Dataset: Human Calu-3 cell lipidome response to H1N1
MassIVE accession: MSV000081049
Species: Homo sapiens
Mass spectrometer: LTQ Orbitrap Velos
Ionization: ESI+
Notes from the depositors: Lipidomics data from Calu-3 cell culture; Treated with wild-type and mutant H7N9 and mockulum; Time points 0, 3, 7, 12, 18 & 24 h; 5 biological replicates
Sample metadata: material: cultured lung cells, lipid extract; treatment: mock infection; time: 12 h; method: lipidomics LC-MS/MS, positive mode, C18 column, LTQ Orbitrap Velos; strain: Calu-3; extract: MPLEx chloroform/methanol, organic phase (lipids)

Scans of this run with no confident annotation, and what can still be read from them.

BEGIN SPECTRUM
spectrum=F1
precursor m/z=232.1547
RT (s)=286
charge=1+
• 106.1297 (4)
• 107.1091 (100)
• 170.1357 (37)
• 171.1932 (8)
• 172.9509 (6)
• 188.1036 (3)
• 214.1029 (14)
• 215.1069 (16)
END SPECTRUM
Best ion formula, uncertain: C11H22NO4+. Some main peaks are unassigned, so the spectrum may be mixed.

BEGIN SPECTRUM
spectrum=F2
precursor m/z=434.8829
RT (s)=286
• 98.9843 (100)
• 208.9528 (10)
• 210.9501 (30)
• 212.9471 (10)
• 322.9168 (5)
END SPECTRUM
Reads as inorganic or metal-containing ion.

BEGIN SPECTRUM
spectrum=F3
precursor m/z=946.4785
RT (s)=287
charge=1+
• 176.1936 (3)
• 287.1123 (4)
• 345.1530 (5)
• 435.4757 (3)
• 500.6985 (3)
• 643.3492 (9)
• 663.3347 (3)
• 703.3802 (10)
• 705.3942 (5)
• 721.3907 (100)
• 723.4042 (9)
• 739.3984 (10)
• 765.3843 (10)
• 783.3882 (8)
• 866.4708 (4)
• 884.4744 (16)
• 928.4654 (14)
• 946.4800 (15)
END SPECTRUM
[M+Na]+ of C47H73NO17; a weak lead is CC1C=CC=CC=CC=CC=CC=CC=CC(OC2OC(C)C(O)C(N)C2O)CC2OC(O)(CC(O)C(O)CCC(O)CC(O)CC(O)CC(=O)OC(C)C(C)C1O)CC(O)C2C(=O)O or something close to it. Class: Organooxygen compounds.
Possible structures for C47H73NO17 [M+Na]+ (probability): Amphotericin B, CC1C=CC=CC=CC=CC=CC=CC=CC(OC2OC(C)C(O)C(N)C2O)CC2OC(O)(CC(O)CC(O)C(O)CCC(O)CC(O)CC(=O)OC(C)C(C)C1O)CC(O)C2C(=O)O 0.30 | CC1C=CC=CC=CC=CC=CC=CC=CC(OC2OC(C)C(O)C(N)C2O)CC2OC(O)(CC(O)C(O)CCC(O)CC(O)CC(O)CC(=O)OC(C)C(C)C1O)CC(O)C2C(=O)O 0.19 | AmBiosone, CC1C=CC=CC=CC=CC=CC=CC=CC(OC2OC(C)C(O)C(N)C2O)CC2OC(O)(CC(O)CC(O)CCC(O)C(O)CC(O)CC(=O)OC(C)C(C)C1O)CC(O)C2C(=O)O 0.15 | CC1C=CC=CC=CC=CC=CC=CC=CC(OC2OC(C)C(O)C(N)C2O)CC2OC(CC(O)C2C(=O)O)C(O)C(O)CC(O)C(O)CCC(O)CC(O)CC(=O)OC(C)C(C)C1O 0.04 | other 0.32
Peak formulas, by exact mass: m/z 287.1123 C13H19O7+ | m/z 703.3802 C40H56NaO9+ | m/z 721.3907 C40H58NaO10+ | m/z 765.3843 C41H58NaO12+ | m/z 928.4654 C47H71NNaO16+ | m/z 946.4800 C47H73NNaO17+ (precursor)

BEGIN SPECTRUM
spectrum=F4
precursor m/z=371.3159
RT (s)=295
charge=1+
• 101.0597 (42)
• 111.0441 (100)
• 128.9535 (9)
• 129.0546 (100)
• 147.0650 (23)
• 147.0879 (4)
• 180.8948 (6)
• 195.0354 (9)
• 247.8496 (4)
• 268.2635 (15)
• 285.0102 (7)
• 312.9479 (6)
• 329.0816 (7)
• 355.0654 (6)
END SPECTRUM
Likely formula C22H42O4 ([M+H]+, ion C22H43O4+). Class: Fatty Acyls.
Possible structures for C22H42O4 [M+H]+ (probability): Di(2-ethylhexyl) adipate, CCCCC(CC)COC(=O)CCCCC(=O)OCC(CC)CCCC 0.30 | Dioctyl adipate, CCCCCCCCOC(=O)CCCCC(=O)OCCCCCCCC 0.07 | other 0.63
Peak formulas, by exact mass: m/z 101.0597 C5H9O2+ | m/z 111.0441 C6H7O2+ | m/z 129.0546 C6H9O3+ | m/z 147.0650 C6H11O4+

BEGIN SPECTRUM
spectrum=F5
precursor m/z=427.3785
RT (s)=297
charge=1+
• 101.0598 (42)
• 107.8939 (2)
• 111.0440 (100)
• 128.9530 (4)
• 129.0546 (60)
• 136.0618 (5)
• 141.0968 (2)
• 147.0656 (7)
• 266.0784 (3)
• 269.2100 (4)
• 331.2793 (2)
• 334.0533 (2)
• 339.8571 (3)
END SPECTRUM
Likely formula C26H50O4 ([M+H]+, ion C26H51O4+). Class: Fatty Acyls.
Possible structures for C26H50O4 [M+H]+ (probability): bis(8-methylnonyl) hexanedioate, CC(C)CCCCCCCOC(=O)CCCCC(=O)OCCCCCCCC(C)C 0.21 | didecyl hexanedioate, CCCCCCCCCCOC(=O)CCCCC(=O)OCCCCCCCCCC 0.08 | bis(5-methyl-2-propan-2-ylhexyl) hexanedioate, CC(C)CCC(COC(=O)CCCCC(=O)OCC(CCC(C)C)C(C)C)C(C)C 0.03 | other 0.68
Peak formulas, by exact mass: m/z 101.0598 C5H9O2+ | m/z 111.0440 C6H7O2+ | m/z 129.0546 C6H9O3+ | m/z 147.0656 C6H11O4+

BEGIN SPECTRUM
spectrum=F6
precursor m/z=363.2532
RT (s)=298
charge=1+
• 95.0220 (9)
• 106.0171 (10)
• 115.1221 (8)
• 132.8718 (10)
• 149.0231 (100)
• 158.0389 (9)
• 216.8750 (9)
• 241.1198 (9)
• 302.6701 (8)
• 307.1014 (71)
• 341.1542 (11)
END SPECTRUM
[M+H]+ of C22H34O4; a weak lead is Diheptyl phthalate, CCCCCCCOC(=O)c1ccccc1C(=O)OCCCCCCC or something close to it. Class: Benzene and substituted derivatives.
Possible structures for C22H34O4 [M+H]+ (probability): Diisoheptyl phthalate, CC(C)CCCCOC(=O)c1ccccc1C(=O)OCCCCC(C)C 0.11 | Diheptyl phthalate, CCCCCCCOC(=O)c1ccccc1C(=O)OCCCCCCC 0.05 | other 0.84
Peak formulas, by exact mass: m/z 149.0231 C8H5O3+

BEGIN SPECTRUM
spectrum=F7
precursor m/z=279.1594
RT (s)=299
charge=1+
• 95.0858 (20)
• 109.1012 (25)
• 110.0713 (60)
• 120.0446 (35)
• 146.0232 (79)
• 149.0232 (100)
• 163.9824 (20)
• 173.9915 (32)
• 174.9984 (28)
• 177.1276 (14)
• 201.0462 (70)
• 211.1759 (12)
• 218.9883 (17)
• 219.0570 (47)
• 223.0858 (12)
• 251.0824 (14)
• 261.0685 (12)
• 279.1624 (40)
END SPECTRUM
Likely formula C16H22O4 ([M+H]+, ion C16H23O4+).

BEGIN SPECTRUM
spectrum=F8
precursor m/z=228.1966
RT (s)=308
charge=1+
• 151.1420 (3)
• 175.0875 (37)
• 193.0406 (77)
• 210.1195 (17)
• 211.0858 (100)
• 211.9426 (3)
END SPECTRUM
Best ion formula, uncertain: C13H26NO2+. Some main peaks are unassigned, so the spectrum may be mixed.

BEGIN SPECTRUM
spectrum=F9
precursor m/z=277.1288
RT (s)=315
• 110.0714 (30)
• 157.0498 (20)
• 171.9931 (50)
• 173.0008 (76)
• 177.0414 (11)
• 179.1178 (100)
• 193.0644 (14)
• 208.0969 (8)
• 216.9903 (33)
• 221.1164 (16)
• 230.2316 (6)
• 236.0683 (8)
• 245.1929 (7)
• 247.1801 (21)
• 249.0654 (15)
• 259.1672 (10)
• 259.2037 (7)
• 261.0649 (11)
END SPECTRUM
Best ion formula, uncertain: C12H21O7+. Some main peaks are unassigned, so the spectrum may be mixed.

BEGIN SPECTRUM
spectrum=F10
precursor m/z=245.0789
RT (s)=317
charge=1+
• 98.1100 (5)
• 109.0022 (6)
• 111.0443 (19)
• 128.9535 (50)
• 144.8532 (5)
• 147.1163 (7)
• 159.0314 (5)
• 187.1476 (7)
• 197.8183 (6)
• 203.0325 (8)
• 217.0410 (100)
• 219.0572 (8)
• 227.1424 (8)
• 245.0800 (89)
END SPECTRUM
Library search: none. No confident formula. By mass alone: 111.0443 C6H7O2+.

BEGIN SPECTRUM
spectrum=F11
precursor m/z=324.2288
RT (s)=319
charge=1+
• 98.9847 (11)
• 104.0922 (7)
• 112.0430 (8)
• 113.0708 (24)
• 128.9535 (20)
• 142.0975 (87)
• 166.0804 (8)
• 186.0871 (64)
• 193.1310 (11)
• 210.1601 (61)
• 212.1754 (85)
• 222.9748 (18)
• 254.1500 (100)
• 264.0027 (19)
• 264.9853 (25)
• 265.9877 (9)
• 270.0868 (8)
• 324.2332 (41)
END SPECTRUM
Best ion formula, uncertain: C17H30N3O3+.
Peak formulas, by exact mass: m/z 113.0708 C5H9N2O+ | m/z 142.0975 C6H12N3O+ | m/z 186.0871 C7H12N3O3+ | m/z 210.1601 C11H20N3O+ | m/z 212.1754 C11H22N3O+ | m/z 254.1500 C12H20N3O3+

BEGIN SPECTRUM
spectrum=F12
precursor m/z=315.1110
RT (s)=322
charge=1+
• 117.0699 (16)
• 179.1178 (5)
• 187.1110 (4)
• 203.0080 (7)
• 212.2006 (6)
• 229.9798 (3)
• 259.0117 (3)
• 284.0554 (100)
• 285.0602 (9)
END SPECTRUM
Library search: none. Tentative formulas, best first: C14H20ClN2O4+ (53% of fragment height). By mass alone: 117.0699 C9H9+.

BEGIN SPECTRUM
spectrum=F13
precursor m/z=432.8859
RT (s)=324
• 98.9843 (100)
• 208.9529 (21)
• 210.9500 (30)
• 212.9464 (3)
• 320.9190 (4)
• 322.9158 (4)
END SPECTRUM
Reads as inorganic or metal-containing ion.

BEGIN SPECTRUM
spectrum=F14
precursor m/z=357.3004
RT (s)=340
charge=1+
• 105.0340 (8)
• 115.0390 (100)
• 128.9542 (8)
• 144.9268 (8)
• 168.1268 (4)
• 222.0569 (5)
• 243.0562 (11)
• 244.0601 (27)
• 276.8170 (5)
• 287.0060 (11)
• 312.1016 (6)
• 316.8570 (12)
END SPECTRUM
Likely formula C21H40O4 ([M+H]+, ion C21H41O4+). Class: Fatty Acyls. This scan alone may not settle the call.
Peak formulas, by exact mass: m/z 105.0340 C7H5O+ | m/z 115.0390 C5H7O3+

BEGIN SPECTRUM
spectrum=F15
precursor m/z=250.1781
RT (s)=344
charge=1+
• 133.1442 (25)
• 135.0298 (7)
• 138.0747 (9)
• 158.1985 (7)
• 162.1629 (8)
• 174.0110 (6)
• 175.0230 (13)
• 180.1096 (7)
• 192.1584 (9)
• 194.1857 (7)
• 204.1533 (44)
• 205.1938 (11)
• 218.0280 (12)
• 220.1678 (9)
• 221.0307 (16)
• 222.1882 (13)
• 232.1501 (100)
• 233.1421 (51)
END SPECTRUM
The ion is C13H25NNaO2+. This ion alone may not settle the call. Some main peaks are unassigned, so the spectrum may be mixed.

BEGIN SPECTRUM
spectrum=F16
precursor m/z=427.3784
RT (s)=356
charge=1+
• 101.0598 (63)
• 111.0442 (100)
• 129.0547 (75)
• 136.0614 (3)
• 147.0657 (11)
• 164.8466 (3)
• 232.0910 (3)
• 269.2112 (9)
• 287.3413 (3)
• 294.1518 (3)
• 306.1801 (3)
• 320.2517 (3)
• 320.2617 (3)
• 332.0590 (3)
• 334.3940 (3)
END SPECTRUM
Likely formula C26H50O4 ([M+H]+, ion C26H51O4+). Class: Fatty Acyls.
Possible structures for C26H50O4 [M+H]+ (probability): bis(8-methylnonyl) hexanedioate, CC(C)CCCCCCCOC(=O)CCCCC(=O)OCCCCCCCC(C)C 0.21 | didecyl hexanedioate, CCCCCCCCCCOC(=O)CCCCC(=O)OCCCCCCCCCC 0.08 | bis(5-methyl-2-propan-2-ylhexyl) hexanedioate, CC(C)CCC(COC(=O)CCCCC(=O)OCC(CCC(C)C)C(C)C)C(C)C 0.03 | other 0.68
Peak formulas, by exact mass: m/z 101.0598 C5H9O2+ | m/z 111.0442 C6H7O2+ | m/z 129.0547 C6H9O3+ | m/z 147.0657 C6H11O4+ | m/z 269.2112 C16H29O3+

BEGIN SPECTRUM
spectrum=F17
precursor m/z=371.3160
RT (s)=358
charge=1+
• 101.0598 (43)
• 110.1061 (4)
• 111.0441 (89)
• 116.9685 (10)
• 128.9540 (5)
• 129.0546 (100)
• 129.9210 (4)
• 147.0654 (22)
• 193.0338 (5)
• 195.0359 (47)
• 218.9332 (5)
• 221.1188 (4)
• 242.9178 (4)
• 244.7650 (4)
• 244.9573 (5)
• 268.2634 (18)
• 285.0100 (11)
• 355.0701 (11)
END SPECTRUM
[M+H]+ of C22H42O4; a weak lead is Di(2-ethylhexyl) adipate, CCCCC(CC)COC(=O)CCCCC(=O)OCC(CC)CCCC or something close to it. Class: Fatty Acyls.
Possible structures for C22H42O4 [M+H]+ (probability): Di(2-ethylhexyl) adipate, CCCCC(CC)COC(=O)CCCCC(=O)OCC(CC)CCCC 0.38 | Dioctyl adipate, CCCCCCCCOC(=O)CCCCC(=O)OCCCCCCCC 0.05 | other 0.57
Peak formulas, by exact mass: m/z 101.0598 C5H9O2+ | m/z 111.0441 C6H7O2+ | m/z 129.0546 C6H9O3+ | m/z 147.0654 C6H11O4+

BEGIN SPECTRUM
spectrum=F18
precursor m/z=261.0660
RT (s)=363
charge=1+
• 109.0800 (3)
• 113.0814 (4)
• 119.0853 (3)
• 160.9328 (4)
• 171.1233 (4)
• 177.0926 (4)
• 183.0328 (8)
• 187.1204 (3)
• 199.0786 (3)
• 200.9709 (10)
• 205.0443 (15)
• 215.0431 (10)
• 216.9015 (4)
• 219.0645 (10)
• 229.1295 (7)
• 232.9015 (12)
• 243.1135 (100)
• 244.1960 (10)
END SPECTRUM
Best ion formula, uncertain: C16H9N2O2+. This scan alone may not settle the call. Some main peaks are unassigned, so the spectrum may be mixed.

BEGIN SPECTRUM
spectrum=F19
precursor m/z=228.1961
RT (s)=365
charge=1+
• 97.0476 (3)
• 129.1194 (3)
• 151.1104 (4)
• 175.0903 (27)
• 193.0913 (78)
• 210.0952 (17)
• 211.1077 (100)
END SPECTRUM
Best ion formula, uncertain: C13H26NO2+. This scan alone may not settle the call. Some main peaks are unassigned, so the spectrum may be mixed.

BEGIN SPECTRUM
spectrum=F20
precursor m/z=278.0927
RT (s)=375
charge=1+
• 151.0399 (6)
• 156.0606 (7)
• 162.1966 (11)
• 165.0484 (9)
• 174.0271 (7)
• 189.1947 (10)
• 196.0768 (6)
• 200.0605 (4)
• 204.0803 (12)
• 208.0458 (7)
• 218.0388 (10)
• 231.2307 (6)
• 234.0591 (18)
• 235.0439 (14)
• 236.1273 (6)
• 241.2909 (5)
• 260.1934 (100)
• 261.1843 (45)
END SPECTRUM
The ion is C16H12N3O2+. This scan alone may not settle the call.

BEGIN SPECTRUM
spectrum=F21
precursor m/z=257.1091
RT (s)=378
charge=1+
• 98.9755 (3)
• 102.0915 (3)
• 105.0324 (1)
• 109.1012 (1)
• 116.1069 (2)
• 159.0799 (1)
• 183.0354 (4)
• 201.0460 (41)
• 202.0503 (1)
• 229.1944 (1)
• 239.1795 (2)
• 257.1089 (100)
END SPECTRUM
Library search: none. Tentative formulas, best first: C15H14FN2O+ (63% of fragment height). If right, neutral C15H13FN2O, [M+H]+. Precursor loses C4H8 to 201.0460. By mass alone: 102.0915 C5H12NO+.

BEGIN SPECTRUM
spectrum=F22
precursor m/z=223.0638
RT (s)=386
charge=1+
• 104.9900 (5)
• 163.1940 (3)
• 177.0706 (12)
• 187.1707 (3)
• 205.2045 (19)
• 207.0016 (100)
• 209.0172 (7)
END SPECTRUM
Reads as siloxane background ion. This scan alone may not settle the call.

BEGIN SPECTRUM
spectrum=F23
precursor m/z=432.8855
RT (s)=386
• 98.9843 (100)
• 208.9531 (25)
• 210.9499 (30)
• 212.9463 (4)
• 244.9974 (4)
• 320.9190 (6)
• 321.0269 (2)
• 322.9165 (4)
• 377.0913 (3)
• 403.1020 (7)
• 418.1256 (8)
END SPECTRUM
Reads as inorganic or metal-containing ion.

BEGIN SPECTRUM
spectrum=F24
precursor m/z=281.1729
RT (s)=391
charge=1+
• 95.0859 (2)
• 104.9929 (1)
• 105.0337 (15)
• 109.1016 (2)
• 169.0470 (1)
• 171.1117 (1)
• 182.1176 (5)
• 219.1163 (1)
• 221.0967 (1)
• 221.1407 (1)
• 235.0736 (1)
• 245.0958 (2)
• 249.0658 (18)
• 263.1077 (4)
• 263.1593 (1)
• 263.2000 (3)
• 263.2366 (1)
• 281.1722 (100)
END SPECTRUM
Best ion formula, uncertain: C14H26NaO4+. The call may need more than this one scan.

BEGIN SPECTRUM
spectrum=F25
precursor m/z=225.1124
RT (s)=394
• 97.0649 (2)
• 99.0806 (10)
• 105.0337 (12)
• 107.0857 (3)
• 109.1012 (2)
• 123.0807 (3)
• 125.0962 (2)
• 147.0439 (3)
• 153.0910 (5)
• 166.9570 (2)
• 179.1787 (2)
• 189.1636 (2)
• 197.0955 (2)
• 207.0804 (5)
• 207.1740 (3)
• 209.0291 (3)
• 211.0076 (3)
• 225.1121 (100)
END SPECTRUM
Best ion formula, uncertain: C12H17O4+.
Peak formulas, by exact mass: m/z 97.0649 C6H9O+ | m/z 99.0806 C6H11O+ | m/z 105.0337 C7H5O+ | m/z 107.0857 C8H11+ | m/z 109.1012 C8H13+ | m/z 123.0807 C8H11O+ | m/z 125.0962 C8H13O+ | m/z 147.0439 C9H7O2+ | m/z 153.0910 C9H13O2+ | m/z 225.1121 C12H17O4+ (precursor)
